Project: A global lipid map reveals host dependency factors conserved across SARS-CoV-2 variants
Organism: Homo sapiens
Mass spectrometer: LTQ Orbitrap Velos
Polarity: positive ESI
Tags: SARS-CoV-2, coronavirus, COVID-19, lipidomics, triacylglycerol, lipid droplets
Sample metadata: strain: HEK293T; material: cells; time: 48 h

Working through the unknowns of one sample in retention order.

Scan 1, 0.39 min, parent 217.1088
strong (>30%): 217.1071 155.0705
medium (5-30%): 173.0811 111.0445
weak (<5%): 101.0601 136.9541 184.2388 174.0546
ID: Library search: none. No formula scored well. Small ions: 155.0705 C8H11O3+, 111.0445 C6H7O2+, 101.0601 C5H9O2+.

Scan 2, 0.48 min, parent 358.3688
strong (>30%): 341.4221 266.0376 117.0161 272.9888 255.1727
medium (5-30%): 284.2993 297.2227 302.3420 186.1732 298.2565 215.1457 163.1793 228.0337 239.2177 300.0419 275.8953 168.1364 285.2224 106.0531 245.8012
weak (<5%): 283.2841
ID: Tentative composition C22H48NO2+. Some main peaks are unassigned, so the spectrum may be mixed.

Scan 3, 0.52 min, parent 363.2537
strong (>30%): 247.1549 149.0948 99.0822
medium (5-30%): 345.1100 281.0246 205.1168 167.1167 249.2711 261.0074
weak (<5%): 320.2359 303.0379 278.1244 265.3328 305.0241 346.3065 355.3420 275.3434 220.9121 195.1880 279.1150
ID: Tentative composition C22H35O4+. This scan alone may not settle the call. Some main peaks are unassigned, so the spectrum may be mixed.

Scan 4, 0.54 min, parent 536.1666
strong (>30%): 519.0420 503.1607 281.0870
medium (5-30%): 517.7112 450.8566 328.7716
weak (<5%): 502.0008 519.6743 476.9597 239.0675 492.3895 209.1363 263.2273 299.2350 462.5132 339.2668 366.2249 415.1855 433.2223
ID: Likely siloxane background ion. This scan alone may not settle the call. Estimated probability 0.93.

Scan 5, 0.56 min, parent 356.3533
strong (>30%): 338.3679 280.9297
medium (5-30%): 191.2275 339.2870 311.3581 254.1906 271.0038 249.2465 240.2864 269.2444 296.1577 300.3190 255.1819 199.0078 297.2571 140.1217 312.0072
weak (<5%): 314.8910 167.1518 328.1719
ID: Tentative composition C22H46NO2+. Some main peaks are unassigned, so the spectrum may be mixed.

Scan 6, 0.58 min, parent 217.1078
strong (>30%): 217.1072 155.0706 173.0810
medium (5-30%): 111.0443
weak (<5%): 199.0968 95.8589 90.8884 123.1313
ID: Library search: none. Tentative formulas, best first: C10H17O5+ 0.89. If right, neutral C10H16O5, [M+H]+. Assuming C10H17O5+: assigned ions: 199.0968 C10H15O4+, 173.0810 C8H13O4+, 155.0706 C8H11O3+, 111.0443 C6H7O2+.

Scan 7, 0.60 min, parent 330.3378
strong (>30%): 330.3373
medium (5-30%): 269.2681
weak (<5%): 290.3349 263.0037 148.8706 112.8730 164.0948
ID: Tentative composition C20H44NO2+. This scan alone may not settle the call.

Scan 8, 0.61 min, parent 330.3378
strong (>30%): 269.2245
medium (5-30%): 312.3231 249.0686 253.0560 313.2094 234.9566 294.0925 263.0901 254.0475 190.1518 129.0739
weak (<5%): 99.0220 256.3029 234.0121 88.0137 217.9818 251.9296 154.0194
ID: Tentative composition C20H44NO2+. This scan alone may not settle the call. Some main peaks are unassigned, so the spectrum may be mixed.

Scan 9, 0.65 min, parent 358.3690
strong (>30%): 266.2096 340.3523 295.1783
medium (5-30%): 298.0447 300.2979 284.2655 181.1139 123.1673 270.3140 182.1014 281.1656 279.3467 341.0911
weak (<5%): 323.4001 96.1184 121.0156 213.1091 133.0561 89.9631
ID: Tentative composition C22H48NO2+. This scan alone may not settle the call. Some main peaks are unassigned, so the spectrum may be mixed.

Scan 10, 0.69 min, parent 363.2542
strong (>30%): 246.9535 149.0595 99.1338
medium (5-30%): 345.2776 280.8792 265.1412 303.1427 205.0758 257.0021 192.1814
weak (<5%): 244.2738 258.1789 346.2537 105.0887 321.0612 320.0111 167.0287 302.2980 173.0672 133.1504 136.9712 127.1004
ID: Tentative composition C22H35O4+. This scan alone may not settle the call. Some main peaks are unassigned, so the spectrum may be mixed.

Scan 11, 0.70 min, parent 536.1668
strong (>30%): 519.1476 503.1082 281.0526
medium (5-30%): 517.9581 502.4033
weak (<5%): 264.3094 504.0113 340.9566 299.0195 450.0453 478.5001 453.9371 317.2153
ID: Likely siloxane background ion. This scan alone may not settle the call. Estimated probability 0.93.

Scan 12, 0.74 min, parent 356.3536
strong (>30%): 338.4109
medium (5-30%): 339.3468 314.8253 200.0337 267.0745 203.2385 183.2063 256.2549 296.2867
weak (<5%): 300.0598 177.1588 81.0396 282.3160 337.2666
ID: Tentative composition C22H46NO2+. This scan alone may not settle the call. Some main peaks are unassigned, so the spectrum may be mixed.

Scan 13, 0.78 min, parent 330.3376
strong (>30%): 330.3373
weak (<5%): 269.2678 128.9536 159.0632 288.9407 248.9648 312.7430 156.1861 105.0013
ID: Tentative composition C20H44NO2+.

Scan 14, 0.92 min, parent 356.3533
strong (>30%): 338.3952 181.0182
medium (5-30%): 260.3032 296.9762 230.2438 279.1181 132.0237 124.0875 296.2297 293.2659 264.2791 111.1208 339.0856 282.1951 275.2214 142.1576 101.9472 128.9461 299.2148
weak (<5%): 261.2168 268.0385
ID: Tentative composition C22H46NO2+. Some main peaks are unassigned, so the spectrum may be mixed.

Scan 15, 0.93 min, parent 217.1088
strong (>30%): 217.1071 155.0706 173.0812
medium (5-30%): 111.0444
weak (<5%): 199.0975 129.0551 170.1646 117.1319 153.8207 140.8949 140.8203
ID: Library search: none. No formula scored well. Losses from the precursor: H2O to 199.0975. Small ions: 173.0812 C8H13O4+, 155.0706 C8H11O3+, 129.0551 C6H9O3+, 111.0444 C6H7O2+.

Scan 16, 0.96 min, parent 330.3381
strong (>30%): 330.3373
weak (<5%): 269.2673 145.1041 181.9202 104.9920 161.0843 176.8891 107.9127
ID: Tentative composition C20H44NO2+. This scan alone may not settle the call.
